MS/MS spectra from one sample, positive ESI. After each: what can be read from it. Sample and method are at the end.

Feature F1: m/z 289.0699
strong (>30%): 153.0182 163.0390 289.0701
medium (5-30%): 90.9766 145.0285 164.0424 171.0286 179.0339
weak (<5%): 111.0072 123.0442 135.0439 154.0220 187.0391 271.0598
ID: [M+H]+ of C15H12O6; probably Eriodictyol, O=C1CC(c2ccc(O)c(O)c2)Oc2cc(O)cc(O)c21 or a near isomer. Likely class: Linear 1,3-diarylpropanoids. Estimated probability 0.88. Observed at 189 s.
Chance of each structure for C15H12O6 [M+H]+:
  Eriodictyol, O=C1CC(c2ccc(O)c(O)c2)Oc2cc(O)cc(O)c21: 0.47
  2',3,4,4',6'-pentahydroxychalcone, O=C(C=Cc1ccc(O)c(O)c1)c1c(O)cc(O)cc1O: 0.22
  something else: 0.31
Assigned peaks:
  135.0439: C8H7O2+
  145.0285: C9H5O2+
  153.0182: C7H5O4+
  163.0390: C9H7O3+
  171.0286: C7H7O5+
  179.0339: C9H7O4+
  289.0701: C15H13O6+ (precursor)

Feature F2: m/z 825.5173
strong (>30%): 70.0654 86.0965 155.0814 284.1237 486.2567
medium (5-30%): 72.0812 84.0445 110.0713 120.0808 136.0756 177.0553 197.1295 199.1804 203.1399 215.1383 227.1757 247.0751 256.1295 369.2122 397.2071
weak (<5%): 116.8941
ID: Fragments with one fitting formula: 120.0808 C8H10N+, 86.0965 C5H12N+, 84.0445 C4H6NO+, 72.0812 C4H10N+, 70.0654 C4H8N+. Possible markers: 86.0965 (leucine or isoleucine immonium), 70.0654 (proline immonium). Observed at 184 s.

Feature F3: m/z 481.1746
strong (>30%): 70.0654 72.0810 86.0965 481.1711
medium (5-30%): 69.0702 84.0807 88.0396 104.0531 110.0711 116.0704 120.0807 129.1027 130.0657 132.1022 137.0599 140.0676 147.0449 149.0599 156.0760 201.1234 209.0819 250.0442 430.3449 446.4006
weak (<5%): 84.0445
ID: Fragments with one fitting formula: 156.0760 C6H10N3O2+, 132.1022 C6H14NO2+, 130.0657 C9H8N+, 129.1027 C6H13N2O+, 120.0807 C8H10N+, 116.0704 C5H10NO2+, 110.0711 C5H8N3+, 88.0396 C3H6NO2+, 86.0965 C5H12N+, 84.0807 C5H10N+, 72.0810 C4H10N+, 70.0654 C4H8N+, 69.0702 C5H9+. Possible markers: 120.0807 (phenylalanine immonium), 110.0711 (histidine immonium), 86.0965 (leucine or isoleucine immonium). Observed at 182 s.

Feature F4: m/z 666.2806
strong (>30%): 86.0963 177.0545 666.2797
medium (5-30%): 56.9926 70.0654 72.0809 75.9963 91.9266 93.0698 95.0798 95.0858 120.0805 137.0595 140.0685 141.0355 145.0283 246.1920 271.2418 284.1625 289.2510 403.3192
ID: Fragments with one fitting formula: 120.0805 C8H10N+, 95.0858 C7H11+, 93.0698 C7H9+, 86.0963 C5H12N+, 72.0809 C4H10N+, 70.0654 C4H8N+. Possible markers: 86.0963 (leucine or isoleucine immonium), 70.0654 (proline immonium). Observed at 216 s.

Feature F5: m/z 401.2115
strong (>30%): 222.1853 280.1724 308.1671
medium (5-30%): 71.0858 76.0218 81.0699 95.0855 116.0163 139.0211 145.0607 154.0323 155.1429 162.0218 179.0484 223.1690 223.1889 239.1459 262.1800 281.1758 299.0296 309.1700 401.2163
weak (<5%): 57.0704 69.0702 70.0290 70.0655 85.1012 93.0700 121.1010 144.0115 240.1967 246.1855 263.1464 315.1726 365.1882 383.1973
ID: Ion C19H33N2O5S+, likely [M+H]+ of C19H32N2O5S; structure open. Likely class: Carboxylic acids and derivatives. Estimated probability 0.80. Observed at 245 s.
Assigned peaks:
  57.0704: C4H9+
  71.0858: C5H11+
  76.0218: C2H6NS+
  81.0699: C6H9+
  95.0855: C7H11+
  116.0163: C4H6NOS+
  139.0211: C7H7OS+
  145.0607: C5H9N2O3+
  154.0323: C7H8NOS+
  155.1429: C10H19O+
  162.0218: C5H8NO3S+
  222.1853: C14H24NO+
  223.1690: C14H23O2+
  239.1459: C14H23OS+
  240.1967: C14H26NO2+
  246.1855: C16H24NO+
  262.1800: C16H24NO2+
  280.1724: C16H26NOS+
  308.1671: C17H26NO2S+
  315.1726: C15H27N2O3S+
  365.1882: C19H29N2O3S+

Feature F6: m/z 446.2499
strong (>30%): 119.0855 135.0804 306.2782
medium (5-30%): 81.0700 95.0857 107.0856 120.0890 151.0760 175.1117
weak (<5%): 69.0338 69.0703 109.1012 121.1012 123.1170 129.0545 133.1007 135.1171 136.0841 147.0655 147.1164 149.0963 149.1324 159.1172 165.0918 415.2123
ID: Fragments with one fitting formula: 151.0760 C9H11O2+, 119.0855 C9H11+, 107.0856 C8H11+, 95.0857 C7H11+, 81.0700 C6H9+. Observed at 292 s.

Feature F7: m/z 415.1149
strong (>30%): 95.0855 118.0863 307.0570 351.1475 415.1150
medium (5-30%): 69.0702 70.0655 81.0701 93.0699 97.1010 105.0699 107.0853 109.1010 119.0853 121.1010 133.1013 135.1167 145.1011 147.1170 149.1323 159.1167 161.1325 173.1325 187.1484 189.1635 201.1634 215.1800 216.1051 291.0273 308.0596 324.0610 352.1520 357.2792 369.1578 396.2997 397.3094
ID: Ion C23H20NaO6+, likely [M+Na]+ of C23H20O6; structure open. This ion alone may not settle the call. Estimated probability 0.82. Observed at 264 s.
Assigned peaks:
  69.0702: C5H9+
  81.0701: C6H9+
  93.0699: C7H9+
  95.0855: C7H11+
  97.1010: C7H13+
  105.0699: C8H9+
  107.0853: C8H11+
  109.1010: C8H13+
  119.0853: C9H11+
  121.1010: C9H13+
  133.1013: C10H13+
  145.1011: C11H13+
  147.1170: C11H15+
  159.1167: C12H15+
  307.0570: C16H12NaO5+
  415.1150: C23H20NaO6+ (precursor)

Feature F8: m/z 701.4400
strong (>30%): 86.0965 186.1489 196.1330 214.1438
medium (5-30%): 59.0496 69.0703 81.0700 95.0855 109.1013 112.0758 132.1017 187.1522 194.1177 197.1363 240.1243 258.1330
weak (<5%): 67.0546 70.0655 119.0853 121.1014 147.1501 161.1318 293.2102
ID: Fragments with one fitting formula: 109.1013 C8H13+, 95.0855 C7H11+, 86.0965 C5H12N+, 81.0700 C6H9+, 69.0703 C5H9+, 59.0496 C3H7O+. Possible markers: 86.0965 (leucine or isoleucine immonium). Observed at 310 s.

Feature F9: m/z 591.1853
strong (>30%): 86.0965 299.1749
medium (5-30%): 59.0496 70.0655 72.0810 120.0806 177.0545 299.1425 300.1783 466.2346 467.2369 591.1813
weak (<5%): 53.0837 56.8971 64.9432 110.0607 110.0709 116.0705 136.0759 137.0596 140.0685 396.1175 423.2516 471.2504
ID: Fragments with one fitting formula: 120.0806 C8H10N+, 86.0965 C5H12N+, 72.0810 C4H10N+, 70.0655 C4H8N+, 59.0496 C3H7O+. Possible markers: 120.0806 (phenylalanine immonium), 86.0965 (leucine or isoleucine immonium), 70.0655 (proline immonium). Observed at 202 s.

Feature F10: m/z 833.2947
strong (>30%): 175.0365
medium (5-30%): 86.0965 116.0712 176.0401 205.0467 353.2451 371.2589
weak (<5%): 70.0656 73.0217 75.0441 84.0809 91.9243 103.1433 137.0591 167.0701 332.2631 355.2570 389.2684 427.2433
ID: Fragments with one fitting formula: 116.0712 C5H10NO2+, 86.0965 C5H12N+. Observed at 226 s.

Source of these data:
Sample origin: Mus musculus
Mass spectrometer: Q Exactive
Sample metadata: method: C18 UHPLC, Q Exactive, positive mode; strain: C57BL/6N; material: feces
Dataset: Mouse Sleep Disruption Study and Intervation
Tags: Sleep Disruption
Repository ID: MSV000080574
